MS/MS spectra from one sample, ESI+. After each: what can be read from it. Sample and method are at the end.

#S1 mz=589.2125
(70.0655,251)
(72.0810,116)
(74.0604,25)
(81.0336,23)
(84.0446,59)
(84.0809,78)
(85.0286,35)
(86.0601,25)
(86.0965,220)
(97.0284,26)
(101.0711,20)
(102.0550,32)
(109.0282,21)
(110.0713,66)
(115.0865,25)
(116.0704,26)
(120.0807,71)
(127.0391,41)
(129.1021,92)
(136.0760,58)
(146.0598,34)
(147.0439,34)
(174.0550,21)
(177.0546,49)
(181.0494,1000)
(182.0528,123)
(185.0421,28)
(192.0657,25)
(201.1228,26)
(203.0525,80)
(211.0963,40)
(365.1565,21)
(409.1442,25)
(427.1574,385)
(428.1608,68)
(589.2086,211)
Losses from the precursor: C6H10O5 to 427.1574. Fragments with one fitting formula: 136.0760 C8H10NO+, 120.0807 C8H10N+, 86.0965 C5H12N+, 84.0809 C5H10N+, 84.0446 C4H6NO+, 72.0810 C4H10N+, 70.0655 C4H8N+. Possible markers: 86.0965 (leucine or isoleucine immonium), 70.0655 (proline immonium). tR 2.3 min.

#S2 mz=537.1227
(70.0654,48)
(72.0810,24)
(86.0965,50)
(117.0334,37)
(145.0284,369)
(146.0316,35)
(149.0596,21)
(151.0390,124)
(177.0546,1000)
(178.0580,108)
Ion formula probably C24H25O14+. Estimated probability 0.66. tR 2.3 min.
Peak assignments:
  177.0546 C10H9O3+
  151.0390 C8H7O3+
  145.0284 C9H5O2+

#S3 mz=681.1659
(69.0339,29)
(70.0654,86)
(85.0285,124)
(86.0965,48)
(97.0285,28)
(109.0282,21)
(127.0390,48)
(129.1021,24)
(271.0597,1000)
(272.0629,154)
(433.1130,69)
Tentatively O=C(O)CC(=O)OCC1OC(Oc2ccc(-c3cc(=O)c4c(O)cc(OC5OC(CO)C(O)C(O)C5O)cc4o3)cc2)C(O)C(O)C1O or a related isomer (C30H32O18, [M+H]+). Estimated probability 0.52. tR 2.3 min.
Peak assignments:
  433.1130 C21H21O10+
  271.0597 C15H11O5+
  127.0390 C6H7O3+
  85.0285 C4H5O2+

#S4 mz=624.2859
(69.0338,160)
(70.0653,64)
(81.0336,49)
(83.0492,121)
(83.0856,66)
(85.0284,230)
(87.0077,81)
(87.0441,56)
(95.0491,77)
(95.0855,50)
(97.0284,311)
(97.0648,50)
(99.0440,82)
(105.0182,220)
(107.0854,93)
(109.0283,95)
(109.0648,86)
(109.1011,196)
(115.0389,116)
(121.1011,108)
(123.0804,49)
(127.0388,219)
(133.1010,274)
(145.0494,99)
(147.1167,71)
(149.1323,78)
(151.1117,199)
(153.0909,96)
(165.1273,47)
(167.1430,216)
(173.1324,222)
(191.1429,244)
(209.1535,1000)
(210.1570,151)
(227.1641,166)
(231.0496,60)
Tentatively CC(CCC1C(CO)=CC(=O)CC1(C)C)OC1OC(COC(=O)CC(=O)O)C(O)C(O)C1OC1OCC(O)(CO)C1O or a related isomer (C27H42O15, [M+NH4]+). Estimated probability 0.51. tR 2.3 min.
Peak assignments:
  231.0496 C9H11O7+
  227.1641 C13H23O3+
  209.1535 C13H21O2+
  191.1429 C13H19O+
  173.1324 C13H17+
  167.1430 C11H19O+
  165.1273 C11H17O+
  153.0909 C9H13O2+
  151.1117 C10H15O+
  149.1323 C11H17+
  147.1167 C11H15+
  145.0494 C6H9O4+
  133.1010 C10H13+
  127.0388 C6H7O3+
  123.0804 C8H11O+
  121.1011 C9H13+
  115.0389 C5H7O3+
  109.1011 C8H13+
  109.0648 C7H9O+
  109.0283 C6H5O2+
  107.0854 C8H11+
  105.0182 C3H5O4+
  99.0440 C5H7O2+
  97.0648 C6H9O+
  97.0284 C5H5O2+
  95.0855 C7H11+
  95.0491 C6H7O+
  87.0441 C4H7O2+
  87.0077 C3H3O3+
  85.0284 C4H5O2+
  83.0856 C6H11+
  83.0492 C5H7O+
  81.0336 C5H5O+
  69.0338 C4H5O+
Structure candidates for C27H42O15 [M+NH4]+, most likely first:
  23% CC(CCC1C(CO)=CC(=O)CC1(C)C)OC1OC(COC(=O)CC(=O)O)C(O)C(O)C1OC1OCC(O)(CO)C1O
  77% other

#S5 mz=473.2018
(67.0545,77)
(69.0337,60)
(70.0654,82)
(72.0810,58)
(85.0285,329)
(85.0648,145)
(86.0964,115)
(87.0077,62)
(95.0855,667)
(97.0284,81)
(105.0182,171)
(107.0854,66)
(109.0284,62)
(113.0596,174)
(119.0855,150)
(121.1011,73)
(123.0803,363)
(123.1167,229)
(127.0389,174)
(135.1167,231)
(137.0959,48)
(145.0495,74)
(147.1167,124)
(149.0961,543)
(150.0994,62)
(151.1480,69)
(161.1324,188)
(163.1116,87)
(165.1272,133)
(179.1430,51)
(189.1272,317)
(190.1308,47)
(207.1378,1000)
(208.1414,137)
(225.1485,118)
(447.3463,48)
Losses from the precursor: C12H20O10 to 149.0961. Fragments with one fitting formula: 161.1324 C12H17+, 151.1480 C11H19+, 147.1167 C11H15+, 135.1167 C10H15+, 123.1167 C9H15+, 121.1011 C9H13+, 119.0855 C9H11+, 107.0854 C8H11+, 105.0182 C3H5O4+, 95.0855 C7H11+, 87.0077 C3H3O3+, 86.0964 C5H12N+, 85.0285 C4H5O2+, 72.0810 C4H10N+, 70.0654 C4H8N+, 69.0337 C4H5O+, 67.0545 C5H7+. tR 2.3 min.

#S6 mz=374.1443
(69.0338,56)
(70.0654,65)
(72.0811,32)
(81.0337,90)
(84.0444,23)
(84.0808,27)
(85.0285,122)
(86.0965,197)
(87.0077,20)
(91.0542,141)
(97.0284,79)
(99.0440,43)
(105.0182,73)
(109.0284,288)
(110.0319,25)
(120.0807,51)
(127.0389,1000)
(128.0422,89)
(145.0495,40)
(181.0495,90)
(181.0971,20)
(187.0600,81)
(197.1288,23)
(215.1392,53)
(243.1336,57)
Tentatively O=C(O)CC(=O)OCC1OC(OCc2ccccc2)C(O)C(O)C1O or a related isomer (C16H20O9, [M+NH4]+). Estimated probability 0.54. tR 2.3 min.
Peak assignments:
  187.0600 C8H11O5+
  181.0495 C9H9O4+
  145.0495 C6H9O4+
  127.0389 C6H7O3+
  109.0284 C6H5O2+
  105.0182 C3H5O4+
  99.0440 C5H7O2+
  97.0284 C5H5O2+
  91.0542 C7H7+
  85.0285 C4H5O2+
  81.0337 C5H5O+
  69.0338 C4H5O+
Structure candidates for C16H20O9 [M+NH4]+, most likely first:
  54% O=C(O)CC(=O)OCC1OC(OCc2ccccc2)C(O)C(O)C1O
  46% other

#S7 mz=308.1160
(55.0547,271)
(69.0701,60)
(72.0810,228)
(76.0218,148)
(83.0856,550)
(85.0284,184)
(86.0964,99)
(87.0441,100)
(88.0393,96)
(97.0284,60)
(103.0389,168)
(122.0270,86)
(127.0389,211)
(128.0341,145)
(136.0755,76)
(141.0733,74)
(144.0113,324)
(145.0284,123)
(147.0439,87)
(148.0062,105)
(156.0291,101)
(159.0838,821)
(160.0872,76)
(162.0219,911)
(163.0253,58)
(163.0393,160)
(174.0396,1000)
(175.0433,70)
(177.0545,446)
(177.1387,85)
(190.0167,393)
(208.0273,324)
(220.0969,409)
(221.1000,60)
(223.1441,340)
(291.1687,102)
Tentative formulas, best first: C12H22NO6S+, score 0.71. Top candidate: [M+H]+ of C12H21NO6S. Under C12H22NO6S+: assigned ions: 220.0969 C12H14NO3+, 208.0273 C6H10NO5S+, 190.0167 C6H8NO4S+, 177.0545 C10H9O3+, 174.0396 C6H8NO5+, 163.0393 C9H7O3+, 162.0219 C5H8NO3S+, 159.0838 C8H15OS+, 156.0291 C6H6NO4+, 148.0062 C4H6NO3S+, 147.0439 C9H7O2+, 145.0284 C9H5O2+, 144.0113 C5H6NO2S+, 141.0733 C8H13S+, 136.0755 C8H10NO+, 128.0341 C5H6NO3+, 127.0389 C6H7O3+, 122.0270 C3H8NO2S+, 103.0389 C4H7O3+, 97.0284 C5H5O2+, 88.0393 C3H6NO2+, 87.0441 C4H7O2+, 86.0964 C5H12N+, 85.0284 C4H5O2+, 83.0856 C6H11+, 76.0218 C2H6NS+, 72.0810 C4H10N+, 69.0701 C5H9+, 55.0547 C4H7+. tR 2.3 min.

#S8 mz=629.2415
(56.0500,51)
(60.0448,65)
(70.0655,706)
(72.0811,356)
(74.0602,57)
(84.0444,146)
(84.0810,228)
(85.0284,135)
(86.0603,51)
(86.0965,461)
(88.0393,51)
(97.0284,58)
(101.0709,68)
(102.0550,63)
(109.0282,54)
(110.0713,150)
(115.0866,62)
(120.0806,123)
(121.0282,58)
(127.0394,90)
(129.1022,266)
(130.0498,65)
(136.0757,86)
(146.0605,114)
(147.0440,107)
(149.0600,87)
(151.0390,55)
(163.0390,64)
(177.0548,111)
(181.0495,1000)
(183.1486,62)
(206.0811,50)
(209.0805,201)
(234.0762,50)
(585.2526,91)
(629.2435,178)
Fragments with one fitting formula: 130.0498 C5H8NO3+, 127.0394 C6H7O3+, 120.0806 C8H10N+, 115.0866 C5H11N2O+, 102.0550 C4H8NO2+, 101.0709 C4H9N2O+, 88.0393 C3H6NO2+, 86.0965 C5H12N+, 86.0603 C4H8NO+, 85.0284 C4H5O2+, 84.0810 C5H10N+, 84.0444 C4H6NO+, 74.0602 C3H8NO+, 72.0811 C4H10N+, 70.0655 C4H8N+, 60.0448 C2H6NO+, 56.0500 C3H6N+. Possible markers: 86.0965 (leucine or isoleucine immonium), 84.0810 (lysine or pipecolate immonium), 70.0655 (proline immonium). tR 2.3 min.

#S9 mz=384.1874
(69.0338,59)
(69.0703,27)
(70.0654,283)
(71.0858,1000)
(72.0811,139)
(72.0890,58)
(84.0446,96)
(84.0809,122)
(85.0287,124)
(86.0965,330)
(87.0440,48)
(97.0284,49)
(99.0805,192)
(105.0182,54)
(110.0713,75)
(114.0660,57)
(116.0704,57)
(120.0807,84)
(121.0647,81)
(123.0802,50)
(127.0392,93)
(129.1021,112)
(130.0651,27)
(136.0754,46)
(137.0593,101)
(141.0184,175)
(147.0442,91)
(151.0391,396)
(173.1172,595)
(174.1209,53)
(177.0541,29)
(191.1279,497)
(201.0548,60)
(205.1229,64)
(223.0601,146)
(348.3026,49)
Fragments with one fitting formula: 127.0392 C6H7O3+, 120.0807 C8H10N+, 116.0704 C5H10NO2+, 105.0182 C3H5O4+, 86.0965 C5H12N+, 85.0287 C4H5O2+, 84.0809 C5H10N+, 84.0446 C4H6NO+, 72.0811 C4H10N+, 71.0858 C5H11+, 70.0654 C4H8N+, 69.0338 C4H5O+. Possible markers: 86.0965 (leucine or isoleucine immonium), 70.0654 (proline immonium). tR 2.3 min.

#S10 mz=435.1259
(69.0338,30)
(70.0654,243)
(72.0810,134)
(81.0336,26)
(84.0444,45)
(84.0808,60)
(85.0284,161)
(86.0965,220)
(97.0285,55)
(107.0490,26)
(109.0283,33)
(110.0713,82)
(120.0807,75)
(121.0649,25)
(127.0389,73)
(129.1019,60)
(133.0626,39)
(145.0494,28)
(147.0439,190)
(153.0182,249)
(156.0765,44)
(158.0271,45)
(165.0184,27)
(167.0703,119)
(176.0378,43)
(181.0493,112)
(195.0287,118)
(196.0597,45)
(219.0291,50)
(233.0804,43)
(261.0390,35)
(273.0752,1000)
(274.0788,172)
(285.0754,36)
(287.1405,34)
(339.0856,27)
Losses from the precursor: C6H10O5 to 273.0752. Fragments with one fitting formula: 120.0807 C8H10N+, 86.0965 C5H12N+, 85.0284 C4H5O2+, 84.0808 C5H10N+, 72.0810 C4H10N+, 70.0654 C4H8N+. Possible markers: 86.0965 (leucine or isoleucine immonium), 70.0654 (proline immonium). tR 2.4 min.

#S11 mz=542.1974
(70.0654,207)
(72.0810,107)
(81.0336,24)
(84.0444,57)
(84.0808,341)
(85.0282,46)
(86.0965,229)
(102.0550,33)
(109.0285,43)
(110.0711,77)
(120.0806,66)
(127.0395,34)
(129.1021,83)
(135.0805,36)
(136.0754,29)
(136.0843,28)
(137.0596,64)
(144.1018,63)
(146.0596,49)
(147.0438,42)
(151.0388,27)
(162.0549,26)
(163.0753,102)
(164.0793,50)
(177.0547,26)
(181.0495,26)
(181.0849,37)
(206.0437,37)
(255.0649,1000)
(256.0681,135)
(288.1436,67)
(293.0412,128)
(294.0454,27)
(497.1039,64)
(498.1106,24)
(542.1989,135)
Fragments with one fitting formula: 120.0806 C8H10N+, 86.0965 C5H12N+, 84.0808 C5H10N+, 84.0444 C4H6NO+, 72.0810 C4H10N+, 70.0654 C4H8N+. Possible markers: 86.0965 (leucine or isoleucine immonium), 84.0808 (lysine or pipecolate immonium), 70.0654 (proline immonium). tR 2.4 min.

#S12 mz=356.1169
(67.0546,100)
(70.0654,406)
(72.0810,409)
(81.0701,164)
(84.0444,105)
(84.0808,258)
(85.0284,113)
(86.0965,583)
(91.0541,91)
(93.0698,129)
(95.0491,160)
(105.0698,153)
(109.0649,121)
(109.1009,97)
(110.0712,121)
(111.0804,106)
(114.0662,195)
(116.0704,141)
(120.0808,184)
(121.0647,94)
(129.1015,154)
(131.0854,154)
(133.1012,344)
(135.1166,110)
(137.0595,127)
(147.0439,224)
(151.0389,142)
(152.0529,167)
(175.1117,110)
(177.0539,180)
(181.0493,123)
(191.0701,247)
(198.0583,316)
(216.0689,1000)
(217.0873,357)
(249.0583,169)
Fragments with one fitting formula: 135.1166 C10H15+, 133.1012 C10H13+, 131.0854 C10H11+, 120.0808 C8H10N+, 116.0704 C5H10NO2+, 109.1009 C8H13+, 105.0698 C8H9+, 93.0698 C7H9+, 91.0541 C7H7+, 86.0965 C5H12N+, 85.0284 C4H5O2+, 84.0808 C5H10N+, 84.0444 C4H6NO+, 81.0701 C6H9+, 72.0810 C4H10N+, 70.0654 C4H8N+, 67.0546 C5H7+. Possible markers: 120.0808 (phenylalanine immonium), 86.0965 (leucine or isoleucine immonium), 84.0808 (lysine or pipecolate immonium). tR 2.4 min.

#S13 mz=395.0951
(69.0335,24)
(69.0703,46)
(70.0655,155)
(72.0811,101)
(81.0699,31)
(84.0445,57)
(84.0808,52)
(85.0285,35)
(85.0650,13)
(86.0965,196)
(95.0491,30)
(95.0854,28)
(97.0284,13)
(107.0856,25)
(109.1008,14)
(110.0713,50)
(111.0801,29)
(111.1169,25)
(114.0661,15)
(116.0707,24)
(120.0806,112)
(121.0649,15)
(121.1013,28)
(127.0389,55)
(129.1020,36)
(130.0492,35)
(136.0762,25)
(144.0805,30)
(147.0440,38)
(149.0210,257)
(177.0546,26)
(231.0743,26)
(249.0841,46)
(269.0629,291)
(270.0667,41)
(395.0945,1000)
Fragments with one fitting formula: 144.0805 C10H10N+, 136.0762 C8H10NO+, 130.0492 C5H8NO3+, 121.1013 C9H13+, 120.0806 C8H10N+, 116.0707 C5H10NO2+, 111.1169 C8H15+, 107.0856 C8H11+, 95.0854 C7H11+, 86.0965 C5H12N+, 85.0285 C4H5O2+, 84.0808 C5H10N+, 84.0445 C4H6NO+, 81.0699 C6H9+, 72.0811 C4H10N+, 70.0655 C4H8N+, 69.0703 C5H9+. Possible markers: 120.0806 (phenylalanine immonium), 86.0965 (leucine or isoleucine immonium), 84.0808 (lysine or pipecolate immonium). tR 2.4 min.

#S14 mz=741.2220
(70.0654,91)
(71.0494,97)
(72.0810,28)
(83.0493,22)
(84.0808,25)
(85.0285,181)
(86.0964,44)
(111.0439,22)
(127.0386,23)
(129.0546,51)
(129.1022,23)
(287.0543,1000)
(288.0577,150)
[M+H]+ of C33H40O19; probably Kaempferol-3-O-robinoside-7-O-rhamnoside, CC1OC(OCC2OC(Oc3c(-c4ccc(O)cc4)oc4cc(OC5OC(C)C(O)C(O)C5O)cc(O)c4c3=O)C(O)C(O)C2O)C(O)C(O)C1O or a near isomer. Estimated probability 0.89. tR 2.4 min.
Peak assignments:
  287.0543 C15H11O6+
  129.0546 C6H9O3+
  85.0285 C4H5O2+
  71.0494 C4H7O+

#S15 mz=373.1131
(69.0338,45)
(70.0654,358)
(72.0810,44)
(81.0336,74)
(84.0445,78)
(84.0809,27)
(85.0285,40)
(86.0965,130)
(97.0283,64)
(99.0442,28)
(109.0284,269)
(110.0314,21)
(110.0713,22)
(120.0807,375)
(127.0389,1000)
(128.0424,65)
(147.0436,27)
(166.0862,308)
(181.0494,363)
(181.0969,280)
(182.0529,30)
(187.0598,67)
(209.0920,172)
Fragments with one fitting formula: 120.0807 C8H10N+, 86.0965 C5H12N+, 84.0445 C4H6NO+, 70.0654 C4H8N+. Possible markers: 120.0807 (phenylalanine immonium), 70.0654 (proline immonium). tR 2.4 min.

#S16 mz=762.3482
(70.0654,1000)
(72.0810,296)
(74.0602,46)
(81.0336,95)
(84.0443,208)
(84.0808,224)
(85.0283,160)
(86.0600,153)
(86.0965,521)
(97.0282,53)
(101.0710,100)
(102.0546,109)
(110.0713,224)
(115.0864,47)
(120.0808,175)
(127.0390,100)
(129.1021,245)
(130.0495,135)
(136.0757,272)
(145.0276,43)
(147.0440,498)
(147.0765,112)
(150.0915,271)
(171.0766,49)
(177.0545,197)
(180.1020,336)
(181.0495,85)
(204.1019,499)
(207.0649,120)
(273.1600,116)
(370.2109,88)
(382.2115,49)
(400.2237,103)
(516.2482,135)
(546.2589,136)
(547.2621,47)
Fragments with one fitting formula: 130.0495 C5H8NO3+, 120.0808 C8H10N+, 102.0546 C4H8NO2+, 101.0710 C4H9N2O+, 86.0965 C5H12N+, 86.0600 C4H8NO+, 85.0283 C4H5O2+, 84.0808 C5H10N+, 84.0443 C4H6NO+, 72.0810 C4H10N+, 70.0654 C4H8N+. Possible markers: 120.0808 (phenylalanine immonium), 86.0965 (leucine or isoleucine immonium), 84.0808 (lysine or pipecolate immonium). tR 2.4 min.

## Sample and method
Source: Mus musculus
Acquired on: Q Exactive
Preparation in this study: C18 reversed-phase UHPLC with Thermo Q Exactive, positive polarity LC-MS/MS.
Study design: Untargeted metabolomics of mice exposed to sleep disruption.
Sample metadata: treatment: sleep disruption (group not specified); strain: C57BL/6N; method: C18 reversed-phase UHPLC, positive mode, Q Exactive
Project: ONR MouseStudy
Accession: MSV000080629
